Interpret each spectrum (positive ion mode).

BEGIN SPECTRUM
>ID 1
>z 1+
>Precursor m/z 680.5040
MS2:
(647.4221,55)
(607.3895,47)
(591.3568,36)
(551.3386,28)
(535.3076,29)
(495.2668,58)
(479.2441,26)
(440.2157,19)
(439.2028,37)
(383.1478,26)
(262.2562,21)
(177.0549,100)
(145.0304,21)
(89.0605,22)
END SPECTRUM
No confident match or formula. tR 6.4 min.

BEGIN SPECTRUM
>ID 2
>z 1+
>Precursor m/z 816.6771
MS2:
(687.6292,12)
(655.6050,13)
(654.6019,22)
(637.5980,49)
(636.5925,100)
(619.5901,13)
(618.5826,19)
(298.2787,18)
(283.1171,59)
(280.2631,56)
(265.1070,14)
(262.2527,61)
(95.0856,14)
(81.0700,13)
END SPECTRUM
Fragments with one fitting formula: 95.0856 C7H11+, 81.0700 C6H9+. tR 6.4 min.

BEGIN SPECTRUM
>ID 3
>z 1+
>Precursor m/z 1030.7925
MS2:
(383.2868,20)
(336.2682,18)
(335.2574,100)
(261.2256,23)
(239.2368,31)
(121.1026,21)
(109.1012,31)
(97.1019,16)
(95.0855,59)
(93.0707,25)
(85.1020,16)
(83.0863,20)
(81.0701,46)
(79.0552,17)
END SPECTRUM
Fragments with one fitting formula: 109.1012 C8H13+, 95.0855 C7H11+, 81.0701 C6H9+. tR 6.4 min.

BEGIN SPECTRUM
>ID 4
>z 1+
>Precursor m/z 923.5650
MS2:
(923.5649,16) precursor
(755.4581,3)
(647.2756,2)
(646.2715,14)
(645.2684,31) C36H38N4NaO6+
(614.2455,5)
(613.2426,9) C35H34N4NaO5+
(582.2205,2)
(581.2161,3)
(569.2521,2)
(539.2329,5)
(538.2290,38)
(537.2258,100)
(522.2001,2)
END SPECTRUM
Ion formula probably C56H76N4NaO6+. This ion alone may not settle the call. tR 6.4 min.

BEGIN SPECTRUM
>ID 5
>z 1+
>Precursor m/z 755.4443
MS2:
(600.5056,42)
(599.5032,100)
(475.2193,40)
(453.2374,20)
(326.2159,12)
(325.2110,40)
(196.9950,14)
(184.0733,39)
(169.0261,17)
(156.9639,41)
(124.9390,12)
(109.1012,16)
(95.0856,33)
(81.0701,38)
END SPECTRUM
Fragments with one fitting formula: 109.1012 C8H13+, 95.0856 C7H11+, 81.0701 C6H9+. tR 6.5 min.

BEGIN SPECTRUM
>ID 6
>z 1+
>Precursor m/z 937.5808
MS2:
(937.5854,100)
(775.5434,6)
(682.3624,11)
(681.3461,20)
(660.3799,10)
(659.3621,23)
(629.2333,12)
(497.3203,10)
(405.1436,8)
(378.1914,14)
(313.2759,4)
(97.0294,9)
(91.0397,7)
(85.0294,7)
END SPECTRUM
Fragments with one fitting formula: 91.0397 C3H7O3+. tR 6.5 min.

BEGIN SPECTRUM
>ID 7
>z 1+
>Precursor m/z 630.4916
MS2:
(315.1487,7)
(297.1327,32) C15H21O6+
(259.0854,7)
(242.0743,11)
(241.0707,100) C11H13O6+
(223.0605,25) C11H11O5+
(197.0809,27) C10H13O4+
(195.0653,34) C10H11O4+
(179.0708,9) C10H11O3+
(169.0868,10) C9H13O3+
(169.0495,34) C8H9O4+
(167.0728,7)
(151.0754,28) C9H11O2+
(141.0546,9) C7H9O3+
END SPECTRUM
Ion C35H68NO8+, likely [M+NH4]+ of C35H64O8; structure open. tR 6.5 min.

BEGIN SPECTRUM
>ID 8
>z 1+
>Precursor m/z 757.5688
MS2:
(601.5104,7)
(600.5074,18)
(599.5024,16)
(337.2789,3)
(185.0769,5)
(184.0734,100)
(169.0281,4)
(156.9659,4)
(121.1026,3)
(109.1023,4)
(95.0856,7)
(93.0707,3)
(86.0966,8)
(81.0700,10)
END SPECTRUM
Fragments with one fitting formula: 95.0856 C7H11+, 86.0966 C5H12N+, 81.0700 C6H9+. tR 6.5 min.

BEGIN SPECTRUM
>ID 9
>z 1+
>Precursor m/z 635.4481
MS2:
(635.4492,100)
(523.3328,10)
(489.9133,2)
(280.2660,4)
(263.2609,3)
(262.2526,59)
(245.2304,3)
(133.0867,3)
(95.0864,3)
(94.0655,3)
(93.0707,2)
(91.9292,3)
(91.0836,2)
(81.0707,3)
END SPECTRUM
Ion formula probably C35H64NaO8+. This scan alone may not settle the call. tR 6.5 min.

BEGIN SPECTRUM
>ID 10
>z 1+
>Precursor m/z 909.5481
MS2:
(909.5470,57) precursor
(633.2700,9)
(632.2545,39)
(631.2536,100)
(587.2657,15) C36H35N4O4+
(582.2252,11) C36H33NNaO5+
(581.2144,47) C34H30N4NaO4+
(555.2477,20)
(537.2344,22) C31H34N2NaO5+
(396.2052,8) C24H27N3NaO+
(378.1897,65) C18H29NNaO6+
(376.1814,10) C26H22N3+
(360.1881,25) C28H24+•
(332.1888,11) C22H24N2O+•
END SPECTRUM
Ion formula probably C55H74N4NaO6+. This ion alone may not settle the call. tR 6.5 min.

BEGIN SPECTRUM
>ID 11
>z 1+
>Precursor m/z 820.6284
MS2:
(820.6273,100) precursor
(483.3221,1)
(482.3085,3) C24H45NNaO7+
(404.3576,1)
(389.2136,1) C17H34NaO8+
(185.0431,1) C6H10NaO5+
(177.0555,1) C10H9O3+
(124.0821,1)
(117.0918,1) C6H13O2+
END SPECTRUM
A weak lead: HexCer 40:2;O3, C46H87NO9, [M+Na]+. tR 6.6 min.

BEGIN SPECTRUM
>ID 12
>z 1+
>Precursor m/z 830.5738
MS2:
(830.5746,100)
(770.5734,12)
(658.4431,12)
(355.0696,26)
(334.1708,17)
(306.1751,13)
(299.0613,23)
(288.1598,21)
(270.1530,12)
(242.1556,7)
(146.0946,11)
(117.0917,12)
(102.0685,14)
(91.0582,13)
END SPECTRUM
Fragments with one fitting formula: 117.0917 C6H13O2+. tR 6.6 min.

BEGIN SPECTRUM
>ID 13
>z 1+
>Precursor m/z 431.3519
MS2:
(431.3517,29) precursor
(207.1047,14)
(203.1093,7)
(193.0872,8)
(179.0721,6)
(177.0928,6)
(168.0753,7)
(167.0704,100) C9H11O3+
(165.0930,11)
(165.0562,6)
(151.0760,23) C9H11O2+
(135.0820,18)
(119.0855,58) C9H11+
(95.0865,13) C7H11+
END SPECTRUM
Ion formula probably C28H47O3+. This scan alone may not settle the call. tR 6.6 min.
Candidates for C28H46O3 [M+H]+, with the chance of each: CC(=CCC1=C(O)C(C)=C(C)C(=O)C1=O)CCCC(C)CCCC(C)CCCC(C)C (10%); CC1=C(C)C2=C(CCC(C)(CCCC(C)CCCC(C)CCCC(C)C)O2)C(=O)C1=O (9%); something else (81%)

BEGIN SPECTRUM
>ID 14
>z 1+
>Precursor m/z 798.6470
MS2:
(731.4571,6)
(618.5826,7) C40H76NO3+
(602.5847,4)
(601.5756,8) C37H77O5+
(600.5718,15) C40H74NO2+
(280.2630,7) C18H34NO+
(263.2561,21)
(262.2526,100) C18H32N+
(250.2527,9) C17H32N+
(245.2262,4) C18H29+
(95.0856,5) C7H11+
(94.0651,5) C6H8N+
(93.0699,5) C7H9+
(81.0701,5) C6H9+
END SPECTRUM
A weak lead: HexCer 40:2;O3, C46H87NO9, [M+H]+. tR 6.6 min.

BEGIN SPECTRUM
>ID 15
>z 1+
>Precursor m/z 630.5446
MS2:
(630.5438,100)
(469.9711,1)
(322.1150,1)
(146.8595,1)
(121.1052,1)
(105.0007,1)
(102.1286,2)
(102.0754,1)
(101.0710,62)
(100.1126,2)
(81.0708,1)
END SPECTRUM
Composition C38H73NNaO4+; not identified further. This ion alone may not settle the call. tR 6.6 min.

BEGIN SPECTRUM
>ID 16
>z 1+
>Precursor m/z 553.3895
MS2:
(553.3893,45) precursor
(315.1778,4)
(314.1832,20)
(313.1800,100) C15H30NaO3S+
(263.1977,4)
END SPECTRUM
Ion C30H58NaO5S+, likely [M+Na]+ of C30H58O5S; structure open. tR 6.6 min.
Candidates for C30H58O5S [M+Na]+, with the chance of each: Didodecyl 3,3'-sulphinylbispropionate, CCCCCCCCCCCCOC(=O)CC[S+]([O-])CCC(=O)OCCCCCCCCCCCC (37%); something else (63%)

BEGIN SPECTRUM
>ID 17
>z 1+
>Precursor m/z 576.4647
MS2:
(532.4102,4)
(531.4073,11) C30H59O5S+ loss of C2H7N
(447.3473,5)
(345.2093,14)
(291.1986,6) C15H31O3S+
(273.1881,7) C15H29O2S+
(123.0110,8) C3H7O3S+
(111.1168,10) C8H15+
(105.0005,100) C3H5O2S+
(97.1012,13) C7H13+
(85.1013,16) C6H13+
(83.0856,7) C6H11+
(81.0701,4)
(77.0057,4) C2H5OS+
END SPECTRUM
Ion C32H66NO5S+, likely [M+NH4]+ of C32H62O5S; structure open. Class: Carboxylic acids and derivatives. tR 6.6 min.
Candidates for C32H62O5S [M+NH4]+, with the chance of each: CCCCCCCCCCCCCCOC(=O)CCS(=O)CCC(=O)OCCCCCCCCCCCC (in silico) (19%); something else (81%)

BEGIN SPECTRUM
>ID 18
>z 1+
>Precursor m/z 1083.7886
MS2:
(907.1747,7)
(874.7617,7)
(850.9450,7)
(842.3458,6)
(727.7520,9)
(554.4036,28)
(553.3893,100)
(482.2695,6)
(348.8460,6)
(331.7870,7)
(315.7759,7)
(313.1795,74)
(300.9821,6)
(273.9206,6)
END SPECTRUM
Ion formula probably C60H116NaO10S2+. This ion alone may not settle the call. Some main peaks are unassigned, so the spectrum may be mixed. tR 6.6 min.

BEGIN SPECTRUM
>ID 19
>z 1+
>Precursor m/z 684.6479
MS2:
(667.6400,34)
(666.6405,56) C42H84NO4+ loss of H2O
(574.5001,22)
(573.4871,58)
(300.2883,33)
(283.2816,23)
(282.2785,100) C18H36NO+
(264.2678,49) C18H34N+
(109.1022,19) C8H13+
(95.0854,24) C7H11+
(86.0608,17) C4H8NO+
(83.0862,16) C6H11+
(81.0706,20) C6H9+
(79.0550,18) C6H7+
END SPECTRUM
Ion C42H86NO5+, likely [M+H]+ of C42H85NO5; structure open. This scan alone may not settle the call. tR 6.6 min.

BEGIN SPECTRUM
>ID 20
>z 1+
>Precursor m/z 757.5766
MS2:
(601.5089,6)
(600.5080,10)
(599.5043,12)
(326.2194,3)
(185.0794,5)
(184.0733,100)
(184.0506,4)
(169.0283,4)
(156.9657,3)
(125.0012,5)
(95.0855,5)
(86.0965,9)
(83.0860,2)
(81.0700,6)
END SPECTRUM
Fragments with one fitting formula: 95.0855 C7H11+, 86.0965 C5H12N+, 81.0700 C6H9+. tR 6.6 min.

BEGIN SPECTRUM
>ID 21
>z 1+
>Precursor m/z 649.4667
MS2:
(649.4655,100) precursor
(590.4609,4)
(589.4464,8)
(537.3374,10)
(477.3192,7) C26H46NaO6+
(365.1986,4)
(286.1490,5)
(214.0822,3)
(213.0758,31) C10H13O5+
(195.0657,8) C10H11O4+
(185.0838,4)
(167.0707,7) C9H11O3+
(149.0617,5)
(139.0772,4)
END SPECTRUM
Ion C36H66NaO8+, likely [M+Na]+ of C36H66O8; structure open. Class: Carboxylic acids and derivatives. This scan alone may not settle the call. tR 6.6 min.

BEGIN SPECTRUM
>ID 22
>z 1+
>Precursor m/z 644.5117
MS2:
(391.2813,2)
(343.2116,3)
(231.0865,7) C10H15O6+
(214.0793,13)
(213.0759,100) C10H13O5+
(195.0653,11) C10H11O4+
(185.0808,8) C9H13O4+
(177.0546,3)
(169.0864,3)
(167.0705,10) C9H11O3+
(149.0598,5) C9H9O2+
(139.0755,7) C8H11O2+
(123.0806,3)
(121.0648,4)
END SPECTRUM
Ion C36H70NO8+, likely [M+NH4]+ of C36H66O8; structure open. tR 6.6 min.

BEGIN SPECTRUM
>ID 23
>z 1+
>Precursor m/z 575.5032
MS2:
(575.5027,33) precursor
(531.4082,7)
(447.3466,7) C28H47O4+
(345.2090,10)
(123.1172,7) C9H15+
(111.1171,9) C8H15+
(109.1013,13) C8H13+
(105.0005,100)
(97.1013,15) C7H13+
(95.0855,30) C7H11+
(93.0699,7) C7H9+
(85.1013,20) C6H13+
(83.0856,15) C6H11+
(81.0700,30) C6H9+
END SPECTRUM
Ion formula probably C37H67O4+. This spectrum alone may not be enough to confirm it. tR 6.6 min.

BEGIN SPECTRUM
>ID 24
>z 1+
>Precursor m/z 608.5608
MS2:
(572.5397,8) C38H70NO2+ loss of 2 H2O
(328.3257,6)
(310.3143,6)
(282.2838,6)
(280.2631,11) C18H34NO+
(263.2564,21)
(262.2527,100) C18H32N+
(262.2272,5)
(250.2533,10) C17H32N+
(233.2299,5)
(95.0864,5) C7H11+
(94.0661,6) C6H8N+
(93.0709,5) C7H9+
(81.0708,5) C6H9+
END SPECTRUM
A weak lead: Cer 38:2;O3, C38H73NO4, [M+H]+. tR 6.7 min.

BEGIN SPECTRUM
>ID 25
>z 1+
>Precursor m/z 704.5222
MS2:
(577.5092,7)
(576.5069,50)
(575.5029,100) C37H67O4+
(574.4915,12)
(169.0261,16) C4H10O5P+
(123.1170,13) C9H15+
(121.1012,7) C9H13+
(109.1012,23) C8H13+
(97.1012,10) C7H13+
(95.0855,41) C7H11+
(93.0699,9) C7H9+
(85.1013,13) C6H13+
(83.0857,14) C6H11+
(81.0700,38) C6H9+
END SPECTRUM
Ion C38H75NO8P+, likely [M+NH4]+ of C38H71O8P; structure open. Class: Glycerophospholipids. tR 6.7 min.
Candidates for C38H71O8P [M+NH4]+, with the chance of each: CCCCCC=CCC=CCCCCCCCC(=O)OC(COC(=O)CCCCCCCCCCCCCCC)COP(=O)(O)OC (30%); CCCCCC=CCC=CCCCCCCCC(=O)OCC(COP(=O)(O)OC)OC(=O)CCCCCCCCCCCCCCC (in silico) (4%); something else (66%)

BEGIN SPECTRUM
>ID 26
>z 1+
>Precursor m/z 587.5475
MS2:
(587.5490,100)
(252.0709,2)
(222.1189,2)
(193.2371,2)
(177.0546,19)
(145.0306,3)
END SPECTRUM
Ion formula probably C36H72N2NaO2+. This ion alone may not settle the call. tR 6.7 min.

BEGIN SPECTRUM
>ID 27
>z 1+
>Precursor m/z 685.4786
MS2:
(666.6548,23)
(575.5018,100) C35H68NaO4+
(574.5037,23)
(573.4868,60) C35H66NaO4+
(359.0321,12)
(282.2834,22)
(169.0272,18)
(133.0873,11)
(109.1022,28) C8H13+
(107.0865,11) C8H11+
(102.0684,19)
(95.0856,41) C7H11+
(91.0582,22)
(81.0701,47) C6H9+
END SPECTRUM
Ion C36H71NaO8P+, likely [M+Na]+ of C36H71O8P; structure open. This scan alone may not settle the call. tR 6.8 min.
Candidates for C36H71O8P [M+Na]+, with the chance of each: CCCCCCCCCCCCCCCC(=O)OCC(COP(=O)(O)OC)OC(=O)CCCCCCCCCCCCCCC (26%); CCCCCCCCCCCCCCCCC(=O)OC(COC(=O)CCCCCCCCCCCCCC)COP(=O)(O)OC (3%); CCCCCCCCCCCCCCCCCCCC(=O)OC(COC(=O)CCCCCCCCCCC)COP(=O)(O)OC (3%); CCCCCCCCCCCCCCCCCC(=O)OC(COC(=O)CCCCCCCCCCCCC)COP(=O)(O)OC (3%); something else (65%)

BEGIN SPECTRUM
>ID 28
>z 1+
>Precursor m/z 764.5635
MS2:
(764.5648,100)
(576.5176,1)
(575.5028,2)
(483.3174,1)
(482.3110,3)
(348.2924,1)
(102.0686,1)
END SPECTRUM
A weak lead: HexCer 36:2;O3, C42H79NO9, [M+Na]+. tR 6.8 min.

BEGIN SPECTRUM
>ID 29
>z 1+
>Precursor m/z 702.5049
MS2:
(575.5029,100) C37H67O4+
(574.4913,37)
(573.4877,71) C37H65O4+
(169.0261,23) C4H10O5P+
(123.1168,12) C9H15+
(121.1012,15) C9H13+
(109.1012,26) C8H13+
(97.1012,11) C7H13+
(95.0855,50) C7H11+
(93.0699,21) C7H9+
(85.1012,17) C6H13+
(83.0857,18) C6H11+
(81.0700,45) C6H9+
(79.0544,14) C6H7+
END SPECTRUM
Ion formula probably C38H73NO8P+. tR 6.8 min.
Candidates for C38H69O8P [M+NH4]+, with the chance of each: CCC=CCC=CCC=CCCCCCCCC(=O)OC(COC(=O)CCCCCCCCCCCCCCC)COP(=O)(O)OC (13%); something else (87%)

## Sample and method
Organism: Zea mays with Bacillus subtilis
Instrument: Q-Exactive
Preparation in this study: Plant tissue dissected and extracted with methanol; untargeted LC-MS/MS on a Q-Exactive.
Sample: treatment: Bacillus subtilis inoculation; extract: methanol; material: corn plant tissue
Title: Corn-Bacillus Interaction V
